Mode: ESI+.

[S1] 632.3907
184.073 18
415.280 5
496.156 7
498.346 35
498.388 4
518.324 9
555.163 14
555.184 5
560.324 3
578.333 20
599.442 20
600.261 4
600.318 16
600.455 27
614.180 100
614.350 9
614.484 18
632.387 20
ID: Best ion formula, uncertain: C32H59NO9P+. This scan alone may not settle the call. Much of the strong signal is not assigned to this ion. RT 1.7 min.

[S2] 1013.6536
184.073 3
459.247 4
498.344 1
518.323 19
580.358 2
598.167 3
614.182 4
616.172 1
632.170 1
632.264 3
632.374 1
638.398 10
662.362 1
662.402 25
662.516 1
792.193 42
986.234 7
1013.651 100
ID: Best ion formula, uncertain: C48H100N2NaO14P2+. This scan alone may not settle the call. RT 1.7 min.

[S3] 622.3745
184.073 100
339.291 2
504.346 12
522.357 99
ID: Formula candidates: C37H52NO7+ 0.52. If right, neutral C37H51NO7, [M+H]+. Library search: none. RT 1.8 min.

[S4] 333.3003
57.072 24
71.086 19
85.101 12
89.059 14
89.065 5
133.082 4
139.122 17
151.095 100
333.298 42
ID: The ion is C19H41O4+. This scan alone may not settle the call. RT 1.9 min.

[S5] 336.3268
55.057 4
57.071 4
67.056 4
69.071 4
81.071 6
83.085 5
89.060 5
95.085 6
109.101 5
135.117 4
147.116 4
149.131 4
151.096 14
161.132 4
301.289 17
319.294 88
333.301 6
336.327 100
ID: Best ion formula, uncertain: C22H42NO+. RT 1.9 min.

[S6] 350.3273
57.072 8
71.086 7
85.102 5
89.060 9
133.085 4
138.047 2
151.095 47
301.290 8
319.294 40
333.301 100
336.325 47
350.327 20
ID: Best ion formula, uncertain: C19H44NO4+. Another ion of the same compound would help confirm this. RT 1.9 min.

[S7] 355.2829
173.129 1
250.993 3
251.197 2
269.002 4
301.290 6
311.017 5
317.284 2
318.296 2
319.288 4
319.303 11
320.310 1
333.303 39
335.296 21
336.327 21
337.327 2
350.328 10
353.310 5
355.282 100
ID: Best ion formula, uncertain: C19H40NaO4+. Another ion of the same compound would help confirm this. Much of the strong signal is not assigned to this ion. RT 1.9 min.

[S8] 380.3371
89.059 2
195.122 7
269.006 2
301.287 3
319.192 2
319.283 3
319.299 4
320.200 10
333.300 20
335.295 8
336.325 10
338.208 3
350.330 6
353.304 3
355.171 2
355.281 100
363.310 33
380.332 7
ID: Best ion formula, uncertain: C20H46NO5+. Much of the strong signal is not assigned to this ion. RT 1.9 min.

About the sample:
Organism: Rattus norvegicus
Preparation in this study: Lipid extraction from supraspinatus muscle.
Setting: left shoulder
Health: rotator cuff tear
Material: supraspinatus muscle
Time: 30 days after surgery
Dataset: Metabolomics Workbench ST000666 - GNPS - Rat Rotator Cuff Lipidomics
Tags: Metabolomics Workbench, ST000666, MS analysis
Repository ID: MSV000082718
